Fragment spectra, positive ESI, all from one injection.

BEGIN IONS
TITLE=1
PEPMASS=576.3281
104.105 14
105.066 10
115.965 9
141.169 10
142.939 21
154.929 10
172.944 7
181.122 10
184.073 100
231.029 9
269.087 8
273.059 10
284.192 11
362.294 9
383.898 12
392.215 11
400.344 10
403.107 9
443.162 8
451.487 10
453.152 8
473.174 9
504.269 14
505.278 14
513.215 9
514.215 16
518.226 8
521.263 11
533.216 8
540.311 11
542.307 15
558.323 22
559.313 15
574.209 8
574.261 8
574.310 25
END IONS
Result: Best ion formula, uncertain: C28H51NO9P+. It comes off at 285 s.

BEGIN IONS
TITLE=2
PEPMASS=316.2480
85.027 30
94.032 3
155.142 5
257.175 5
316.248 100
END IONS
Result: The ion is C17H34NO4+. Class: Fatty Acyls. A better scan would help confirm this. It comes off at 291 s.
Fragment ions: 316.248 C17H34NO4+ (precursor); 155.142 C10H19O+; 85.027 C4H5O2+

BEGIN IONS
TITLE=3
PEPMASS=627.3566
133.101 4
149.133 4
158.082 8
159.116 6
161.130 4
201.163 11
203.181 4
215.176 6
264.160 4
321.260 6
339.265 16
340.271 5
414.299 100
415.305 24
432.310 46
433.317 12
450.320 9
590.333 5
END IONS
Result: Ion C32H52NO11+, likely [M+H]+ of C32H51NO11; structure open. Class: Steroids and steroid derivatives. The selected precursor is its M+1 isotope peak. It comes off at 289 s.

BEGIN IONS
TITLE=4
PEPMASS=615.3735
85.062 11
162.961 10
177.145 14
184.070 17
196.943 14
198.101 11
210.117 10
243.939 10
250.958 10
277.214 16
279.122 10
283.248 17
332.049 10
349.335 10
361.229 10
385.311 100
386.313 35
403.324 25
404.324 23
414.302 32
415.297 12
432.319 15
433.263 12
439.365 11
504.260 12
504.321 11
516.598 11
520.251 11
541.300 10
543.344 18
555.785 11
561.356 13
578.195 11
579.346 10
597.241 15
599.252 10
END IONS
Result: The ion is C32H55O11+. A better scan would help confirm this. Much of the strong signal is not assigned to this ion. It comes off at 285 s.

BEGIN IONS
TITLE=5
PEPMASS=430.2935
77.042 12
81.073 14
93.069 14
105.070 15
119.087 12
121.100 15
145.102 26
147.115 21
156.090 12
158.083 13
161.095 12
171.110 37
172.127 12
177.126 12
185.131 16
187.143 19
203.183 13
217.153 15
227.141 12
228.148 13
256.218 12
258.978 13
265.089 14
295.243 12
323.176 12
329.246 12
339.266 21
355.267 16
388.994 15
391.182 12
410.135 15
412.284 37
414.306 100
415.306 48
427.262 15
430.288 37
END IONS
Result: Best ion formula, uncertain: C26H40NO4+. A better scan would help confirm this. Much of the strong signal is not assigned to this ion. It comes off at 287 s.

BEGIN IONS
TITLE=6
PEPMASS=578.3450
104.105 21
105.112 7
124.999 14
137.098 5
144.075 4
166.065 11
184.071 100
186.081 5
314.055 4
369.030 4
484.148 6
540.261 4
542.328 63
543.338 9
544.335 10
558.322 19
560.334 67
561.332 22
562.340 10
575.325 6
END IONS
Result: Probably PC 20:2;O, C28H52NO9P, as [M+H]+. It comes off at 291 s.
Fragment ions: 560.334 C28H51NO8P+; 184.071 C9H12O4+•; 124.999 C2H6O4P+

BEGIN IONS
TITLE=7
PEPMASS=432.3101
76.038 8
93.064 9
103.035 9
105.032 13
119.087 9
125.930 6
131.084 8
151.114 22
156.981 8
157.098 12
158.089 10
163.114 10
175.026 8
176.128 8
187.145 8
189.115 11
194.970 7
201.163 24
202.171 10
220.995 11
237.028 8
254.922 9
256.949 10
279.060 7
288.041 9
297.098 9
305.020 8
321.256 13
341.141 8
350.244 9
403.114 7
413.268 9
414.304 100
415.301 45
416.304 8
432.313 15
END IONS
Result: The ion is C26H42NO4+. It comes off at 289 s.

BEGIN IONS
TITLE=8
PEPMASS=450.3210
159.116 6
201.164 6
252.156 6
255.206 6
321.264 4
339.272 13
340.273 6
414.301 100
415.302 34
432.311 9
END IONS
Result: The ion is C26H44NO5+. A better scan would help confirm this. It comes off at 289 s.

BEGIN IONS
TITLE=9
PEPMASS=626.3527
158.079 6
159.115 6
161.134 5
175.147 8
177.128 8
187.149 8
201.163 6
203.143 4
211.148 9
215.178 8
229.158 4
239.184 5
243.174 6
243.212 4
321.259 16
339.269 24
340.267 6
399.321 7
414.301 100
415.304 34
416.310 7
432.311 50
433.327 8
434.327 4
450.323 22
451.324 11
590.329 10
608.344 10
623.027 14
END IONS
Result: The ion is C32H52NO11+. A better scan would help confirm this. It comes off at 293 s.

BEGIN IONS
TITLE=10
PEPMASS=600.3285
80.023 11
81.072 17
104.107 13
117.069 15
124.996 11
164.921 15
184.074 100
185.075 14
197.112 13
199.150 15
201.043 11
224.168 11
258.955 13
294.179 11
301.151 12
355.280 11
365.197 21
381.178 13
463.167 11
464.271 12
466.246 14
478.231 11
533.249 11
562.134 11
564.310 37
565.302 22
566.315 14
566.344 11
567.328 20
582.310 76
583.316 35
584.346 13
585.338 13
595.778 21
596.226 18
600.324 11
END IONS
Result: Best ion formula, uncertain: C30H51NO9P+. It comes off at 288 s.

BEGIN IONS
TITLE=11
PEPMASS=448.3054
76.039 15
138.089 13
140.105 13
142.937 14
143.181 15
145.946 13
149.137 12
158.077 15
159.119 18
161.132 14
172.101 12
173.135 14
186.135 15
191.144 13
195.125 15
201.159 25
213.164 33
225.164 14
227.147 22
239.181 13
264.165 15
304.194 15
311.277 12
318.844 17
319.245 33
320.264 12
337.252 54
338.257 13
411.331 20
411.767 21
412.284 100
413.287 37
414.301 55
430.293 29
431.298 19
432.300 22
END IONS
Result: The ion is C26H42NO5+. It comes off at 286 s.

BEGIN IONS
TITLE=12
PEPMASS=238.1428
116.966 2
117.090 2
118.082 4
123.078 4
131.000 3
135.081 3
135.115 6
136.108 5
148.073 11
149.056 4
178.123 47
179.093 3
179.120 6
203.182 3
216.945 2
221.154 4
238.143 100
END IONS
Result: Ion C13H20NO3+, likely [M+H]+ of C13H19NO3; structure open. A better scan would help confirm this. It comes off at 294 s.
Fragment ions: 238.143 C13H20NO3+ (precursor); 178.123 C11H16NO+; 117.090 C6H13O2+

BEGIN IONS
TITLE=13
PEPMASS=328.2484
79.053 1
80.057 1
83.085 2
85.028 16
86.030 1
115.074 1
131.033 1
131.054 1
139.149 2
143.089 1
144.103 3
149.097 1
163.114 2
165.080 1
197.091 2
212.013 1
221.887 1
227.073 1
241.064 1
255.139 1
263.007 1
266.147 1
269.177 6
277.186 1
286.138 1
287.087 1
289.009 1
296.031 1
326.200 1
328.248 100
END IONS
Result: Best ion formula, uncertain: C18H34NO4+. Class: Fatty Acyls. It comes off at 290 s.
Fragment ions: 328.248 C18H34NO4+ (precursor); 131.033 C5H7O4+; 115.074 C6H11O2+; 85.028 C4H5O2+; 83.085 C6H11+

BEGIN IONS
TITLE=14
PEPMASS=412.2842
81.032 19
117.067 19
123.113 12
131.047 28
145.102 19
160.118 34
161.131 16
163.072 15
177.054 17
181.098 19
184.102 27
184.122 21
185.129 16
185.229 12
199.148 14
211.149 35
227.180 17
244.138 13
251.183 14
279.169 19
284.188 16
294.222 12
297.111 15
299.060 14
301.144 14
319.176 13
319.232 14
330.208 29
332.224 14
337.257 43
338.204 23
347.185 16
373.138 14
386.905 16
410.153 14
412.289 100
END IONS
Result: Small ions: 161.131 C12H17+. It comes off at 286 s.

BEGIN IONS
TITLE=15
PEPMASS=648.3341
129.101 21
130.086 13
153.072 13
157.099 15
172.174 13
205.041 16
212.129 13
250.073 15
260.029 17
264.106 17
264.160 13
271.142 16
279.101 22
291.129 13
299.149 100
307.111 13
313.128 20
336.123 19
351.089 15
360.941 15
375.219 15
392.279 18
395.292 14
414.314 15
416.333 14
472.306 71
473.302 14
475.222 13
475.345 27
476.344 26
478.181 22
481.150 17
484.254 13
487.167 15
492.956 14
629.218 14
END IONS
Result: Ion C32H51NNaO11+, likely [M+Na]+ of C32H51NO11; structure open. A better scan would help confirm this. It comes off at 290 s.
Fragment ions: 484.254 C24H38NO9+; 478.181 C22H31NaO10+•; 472.306 C28H42NO5+; 414.314 C30H40N+; 395.292 C27H39O2+; 392.279 C23H38NO4+; 351.089 C11H20NaO11+; 336.123 C20H18NO4+; 307.111 C23H15O+; 299.149 C15H23O6+; 279.101 C18H15O3+; 264.106 C10H18NO7+; 260.029 C13H8O6+•; 130.086 C6H12NO2+

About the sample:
Sample origin: Homo sapiens
Mass spectrometer: maXis 4G
Preparation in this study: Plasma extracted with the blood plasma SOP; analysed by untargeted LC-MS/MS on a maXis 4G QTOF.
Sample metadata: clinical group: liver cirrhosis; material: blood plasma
Study: Nobel twin study blood plasma
Tags: blood, serum, twins, NAFLD, Cirrhosis
Accession: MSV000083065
